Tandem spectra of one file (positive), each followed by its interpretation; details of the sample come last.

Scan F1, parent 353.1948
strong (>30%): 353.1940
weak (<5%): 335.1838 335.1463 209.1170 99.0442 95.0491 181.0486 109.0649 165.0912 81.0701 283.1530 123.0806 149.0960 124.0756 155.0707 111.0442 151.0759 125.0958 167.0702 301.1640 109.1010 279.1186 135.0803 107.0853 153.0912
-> Tentative composition C17H30NaO6+. A better scan would help confirm this. Retention time: 1.9 min.
Fragment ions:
  81.0701 = C6H9+
  95.0491 = C6H7O+
  99.0442 = C5H7O2+
  107.0853 = C8H11+
  109.0649 = C7H9O+
  109.1010 = C8H13+
  111.0442 = C6H7O2+
  123.0806 = C8H11O+
  125.0958 = C8H13O+
  135.0803 = C9H11O+
  149.0960 = C10H13O+
  151.0759 = C9H11O2+
  153.0912 = C9H13O2+
  155.0707 = C8H11O3+
  165.0912 = C10H13O2+
  167.0702 = C9H11O3+
  181.0486 = C9H9O4+
  209.1170 = C12H17O3+
  279.1186 = C13H20NaO5+
  335.1838 = C17H28NaO5+
  353.1940 = C17H30NaO6+ precursor

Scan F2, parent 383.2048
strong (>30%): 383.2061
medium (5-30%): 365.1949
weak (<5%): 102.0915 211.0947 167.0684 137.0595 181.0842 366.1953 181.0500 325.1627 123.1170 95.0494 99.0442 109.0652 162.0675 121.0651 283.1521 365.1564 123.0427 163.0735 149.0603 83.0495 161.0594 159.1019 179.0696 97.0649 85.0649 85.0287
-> Ion C18H32NaO7+, likely [M+Na]+ of C18H32O7; structure open. A better scan would help confirm this. Retention time: 1.9 min.
Fragment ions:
  83.0495 = C5H7O+
  85.0287 = C4H5O2+
  85.0649 = C5H9O+
  95.0494 = C6H7O+
  97.0649 = C6H9O+
  99.0442 = C5H7O2+
  109.0652 = C7H9O+
  121.0651 = C8H9O+
  123.0427 = C5H8NaO2+
  123.1170 = C9H15+
  137.0595 = C8H9O2+
  149.0603 = C9H9O2+
  159.1019 = C8H15O3+
  161.0594 = C10H9O2+
  162.0675 = C10H10O2+•
  163.0735 = C8H12NaO2+
  167.0684 = C7H12NaO3+
  179.0696 = C10H11O3+
  181.0500 = C9H9O4+
  181.0842 = C8H14NaO3+
  211.0947 = C9H16NaO4+
  283.1521 = C13H24NaO5+
  365.1949 = C18H30NaO6+
  383.2061 = C18H32NaO7+ precursor

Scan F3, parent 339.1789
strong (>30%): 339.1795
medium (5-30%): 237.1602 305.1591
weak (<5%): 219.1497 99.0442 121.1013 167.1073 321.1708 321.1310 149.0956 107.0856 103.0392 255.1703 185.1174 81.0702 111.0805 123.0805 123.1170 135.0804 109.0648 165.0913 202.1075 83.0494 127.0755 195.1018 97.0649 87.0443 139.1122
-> Tentative composition C18H27O6+. A better scan would help confirm this. Retention time: 1.9 min.
Fragment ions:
  81.0702 = C6H9+
  83.0494 = C5H7O+
  87.0443 = C4H7O2+
  97.0649 = C6H9O+
  99.0442 = C5H7O2+
  103.0392 = C4H7O3+
  107.0856 = C8H11+
  109.0648 = C7H9O+
  111.0805 = C7H11O+
  123.0805 = C8H11O+
  123.1170 = C9H15+
  127.0755 = C7H11O2+
  135.0804 = C9H11O+
  139.1122 = C9H15O+
  149.0956 = C10H13O+
  165.0913 = C10H13O2+
  167.1073 = C10H15O2+
  185.1174 = C10H17O3+
  195.1018 = C11H15O3+
  321.1708 = C18H25O5+
  339.1795 = C18H27O6+ precursor

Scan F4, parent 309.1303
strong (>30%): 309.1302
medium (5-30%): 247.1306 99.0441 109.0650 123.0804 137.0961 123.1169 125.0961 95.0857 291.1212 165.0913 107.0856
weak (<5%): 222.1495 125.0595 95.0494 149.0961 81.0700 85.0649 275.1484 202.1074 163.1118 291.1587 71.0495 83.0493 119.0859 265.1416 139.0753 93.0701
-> Ion C14H22NaO6+, likely [M+Na]+ of C14H22O6; structure open. Retention time: 2.0 min.
Fragment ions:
  71.0495 = C4H7O+
  81.0700 = C6H9+
  83.0493 = C5H7O+
  85.0649 = C5H9O+
  93.0701 = C7H9+
  95.0494 = C6H7O+
  95.0857 = C7H11+
  99.0441 = C5H7O2+
  107.0856 = C8H11+
  109.0650 = C7H9O+
  119.0859 = C9H11+
  123.0804 = C8H11O+
  123.1169 = C9H15+
  125.0595 = C7H9O2+
  125.0961 = C8H13O+
  137.0961 = C9H13O+
  139.0753 = C8H11O2+
  149.0961 = C10H13O+
  163.1118 = C11H15O+
  165.0913 = C10H13O2+
  247.1306 = C13H20NaO3+
  265.1416 = C13H22NaO4+
  291.1212 = C14H20NaO5+
  309.1302 = C14H22NaO6+ precursor

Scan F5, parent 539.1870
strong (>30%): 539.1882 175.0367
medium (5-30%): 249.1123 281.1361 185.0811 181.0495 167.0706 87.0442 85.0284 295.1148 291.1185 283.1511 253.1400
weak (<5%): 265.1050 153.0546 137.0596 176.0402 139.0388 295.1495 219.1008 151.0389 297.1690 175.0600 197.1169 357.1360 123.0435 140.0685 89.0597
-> Ion C27H32NaO10+, likely [M+Na]+ of C27H32O10; structure open. This ion alone may not settle the call. Retention time: 2.0 min.
Fragment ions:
  85.0284 = C4H5O2+
  87.0442 = C4H7O2+
  137.0596 = C8H9O2+
  139.0388 = C7H7O3+
  151.0389 = C8H7O3+
  153.0546 = C8H9O3+
  167.0706 = C9H11O3+
  175.0367 = C8H8NaO3+
  175.0600 = C7H11O5+
  181.0495 = C9H9O4+
  185.0811 = C9H13O4+
  219.1008 = C13H15O3+
  249.1123 = C14H17O4+
  253.1400 = C12H22NaO4+
  265.1050 = C12H18NaO5+
  281.1361 = C13H22NaO5+
  283.1511 = C13H24NaO5+
  295.1148 = C13H20NaO6+
  295.1495 = C23H19+
  539.1882 = C27H32NaO10+ precursor

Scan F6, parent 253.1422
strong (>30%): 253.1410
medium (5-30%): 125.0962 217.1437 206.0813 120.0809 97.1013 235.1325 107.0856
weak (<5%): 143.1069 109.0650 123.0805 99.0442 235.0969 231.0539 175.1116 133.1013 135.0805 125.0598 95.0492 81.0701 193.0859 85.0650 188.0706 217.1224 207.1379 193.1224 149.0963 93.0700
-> Mass differences fit H2O to 235.1325, 2 H2O to 217.1224, CH2O2 to 207.1379, C6H10O4 to 107.0856. Low-mass fragments fit 133.1013 C10H13+, 120.0809 C8H10N+, 107.0856 C8H11+, 97.1013 C7H13+, 93.0700 C7H9+, 81.0701 C6H9+. Commonly read as 120.0809 (phenylalanine immonium), though other structures fit. Retention time: 2.0 min.

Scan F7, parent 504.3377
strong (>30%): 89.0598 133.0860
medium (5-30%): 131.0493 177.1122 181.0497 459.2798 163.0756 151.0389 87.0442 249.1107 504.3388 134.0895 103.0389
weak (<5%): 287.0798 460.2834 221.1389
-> Tentatively CCOCCOCCOCCOCCOCCOCCOCCOCCOCCOCCO (C22H46O11, [M+NH4]+). Likely class: Organooxygen compounds. Retention time: 2.0 min.
Fragment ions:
  87.0442 = C4H7O2+
  89.0598 = C4H9O2+
  103.0389 = C4H7O3+
  131.0493 = C9H7O+
  133.0860 = C6H13O3+
  151.0389 = C8H7O3+
  163.0756 = C10H11O2+
  177.1122 = C8H17O4+
  181.0497 = C9H9O4+
  249.1107 = C14H17O4+
  459.2798 = C20H43O11+
  504.3388 = C22H50NO11+ precursor
Structure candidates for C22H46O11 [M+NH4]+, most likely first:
  CCOCCOCCOCCOCCOCCOCCOCCOCCOCCOCCO: 0.60
  OCCOCCOCCOCCOCCCCOCCOCCOCCOCCOCCO: 0.03
  not listed: 0.37

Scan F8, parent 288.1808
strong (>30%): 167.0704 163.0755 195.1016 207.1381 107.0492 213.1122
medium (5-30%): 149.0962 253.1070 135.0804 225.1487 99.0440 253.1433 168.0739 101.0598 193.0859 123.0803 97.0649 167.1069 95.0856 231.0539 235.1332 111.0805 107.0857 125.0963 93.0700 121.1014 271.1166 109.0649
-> Ion C14H26NO5+, likely [M+NH4]+ of C14H22O5; structure open. Retention time: 2.0 min.
Fragment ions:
  93.0700 = C7H9+
  95.0856 = C7H11+
  97.0649 = C6H9O+
  99.0440 = C5H7O2+
  101.0598 = C5H9O2+
  107.0492 = C7H7O+
  107.0857 = C8H11+
  109.0649 = C7H9O+
  111.0805 = C7H11O+
  123.0803 = C8H11O+
  125.0963 = C8H13O+
  135.0804 = C9H11O+
  149.0962 = C10H13O+
  167.1069 = C10H15O2+
  193.0859 = C11H13O3+
  195.1016 = C11H15O3+
  207.1381 = C13H19O2+
  213.1122 = C11H17O4+
  225.1487 = C13H21O3+
  235.1332 = C14H19O3+
  253.1433 = C14H21O4+

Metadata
Organism: Homo sapiens
MS platform: Q Exactive
Study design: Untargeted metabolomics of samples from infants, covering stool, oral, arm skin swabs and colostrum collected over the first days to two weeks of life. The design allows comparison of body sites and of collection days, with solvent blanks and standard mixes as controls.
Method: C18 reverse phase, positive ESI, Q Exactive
Material: arm skin swab
Time: day 7
Extract: ethanol-water (9:1)
